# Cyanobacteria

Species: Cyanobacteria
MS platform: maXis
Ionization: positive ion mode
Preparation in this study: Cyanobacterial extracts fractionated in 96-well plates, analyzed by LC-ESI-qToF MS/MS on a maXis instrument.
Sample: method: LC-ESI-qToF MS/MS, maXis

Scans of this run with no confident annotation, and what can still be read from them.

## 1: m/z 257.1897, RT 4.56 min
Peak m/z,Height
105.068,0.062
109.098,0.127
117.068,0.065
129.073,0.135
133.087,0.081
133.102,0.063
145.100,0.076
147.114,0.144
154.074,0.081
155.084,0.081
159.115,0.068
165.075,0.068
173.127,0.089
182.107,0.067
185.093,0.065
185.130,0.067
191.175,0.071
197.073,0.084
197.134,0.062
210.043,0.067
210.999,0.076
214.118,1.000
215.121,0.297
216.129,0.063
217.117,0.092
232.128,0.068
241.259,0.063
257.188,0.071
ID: Ion formula probably C18H25O+. This scan alone may not settle the call. Some main peaks are unassigned, so the spectrum may be mixed.

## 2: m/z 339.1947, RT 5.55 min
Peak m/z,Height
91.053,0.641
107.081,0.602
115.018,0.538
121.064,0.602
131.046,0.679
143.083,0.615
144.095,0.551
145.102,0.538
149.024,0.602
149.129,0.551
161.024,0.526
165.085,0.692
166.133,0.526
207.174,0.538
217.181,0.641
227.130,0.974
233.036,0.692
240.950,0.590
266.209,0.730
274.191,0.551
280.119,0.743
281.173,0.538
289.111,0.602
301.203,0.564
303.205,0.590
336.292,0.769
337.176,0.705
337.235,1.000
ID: The ion is C20H28NaO3+. Another ion of the same compound would help confirm this.

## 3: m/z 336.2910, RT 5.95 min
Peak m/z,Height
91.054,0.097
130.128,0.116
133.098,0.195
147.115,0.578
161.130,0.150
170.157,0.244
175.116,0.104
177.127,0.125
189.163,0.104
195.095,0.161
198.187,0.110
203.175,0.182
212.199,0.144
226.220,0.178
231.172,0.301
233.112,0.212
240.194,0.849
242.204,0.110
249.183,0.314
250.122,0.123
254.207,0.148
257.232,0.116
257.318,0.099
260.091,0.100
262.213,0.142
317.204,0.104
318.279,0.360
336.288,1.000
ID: Ion formula probably C21H38NO2+.

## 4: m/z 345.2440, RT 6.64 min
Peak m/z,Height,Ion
119.049,0.183,C8H7O+
119.083,0.246,
129.067,0.382,
131.084,0.179,C10H11+
133.103,0.235,
135.117,0.214,C10H15+
139.109,0.349,
141.072,0.277,
143.084,0.258,C11H11+
145.098,0.235,
147.077,0.290,
157.100,0.198,C12H13+
165.092,0.191,C10H13O2+
169.102,0.265,C13H13+
177.127,0.172,C12H17O+
183.118,0.200,C14H15+
185.093,0.214,
189.128,0.246,C13H17O+
211.146,0.221,C16H19+
215.105,0.267,C14H15O2+
270.314,0.202,
281.193,0.168,C20H25O+
309.220,0.271,C22H29O+
327.230,0.815,C22H31O2+
328.232,0.267,
343.225,0.275,
343.260,0.183,
345.240,1.000,C22H33O3+ (precursor)
ID: Ion formula probably C22H33O3+. Confidence 0.89.

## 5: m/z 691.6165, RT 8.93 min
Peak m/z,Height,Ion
130.946,0.091,
131.076,0.099,
157.111,0.095,
183.067,0.106,
192.106,0.101,
215.069,0.116,
217.064,0.149,C16H9O+
226.948,0.103,
231.174,0.099,C16H23O+
271.145,0.106,
271.207,0.123,C19H27O+
282.280,0.093,C18H36NO+
284.897,0.088,
289.118,0.097,
345.206,0.095,
346.304,0.239,
347.311,0.177,
368.231,0.097,
368.291,1.000,C25H38NO+
369.296,0.347,
494.575,0.099,
509.303,0.097,
653.233,0.091,
654.241,0.093,
688.303,0.095,
689.438,0.095,
689.500,0.097,
690.111,0.091,
ID: [2M+H]+ of C23H39NO; a weak lead is N-(2-phenylethyl)pentadecanamide, CCCCCCCCCCCCCCC(=O)NCCc1ccccc1 or something close to it. Another ion of the same compound would help confirm this. Confidence 0.57.

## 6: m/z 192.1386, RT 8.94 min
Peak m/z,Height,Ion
97.091,0.052,
119.048,0.295,C8H7O+
120.054,0.051,
131.962,0.056,
146.109,0.047,
146.983,0.045,
149.100,0.055,
167.071,0.057,
192.137,1.000,C12H18NO+ (precursor)
ID: Ion formula probably C12H18NO+. Confidence 0.71.

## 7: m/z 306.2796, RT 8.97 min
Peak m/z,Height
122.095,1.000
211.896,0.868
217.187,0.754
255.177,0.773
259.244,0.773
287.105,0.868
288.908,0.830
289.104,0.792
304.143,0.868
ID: Ion formula probably C18H37NNaO+. Another ion of the same compound would help confirm this.
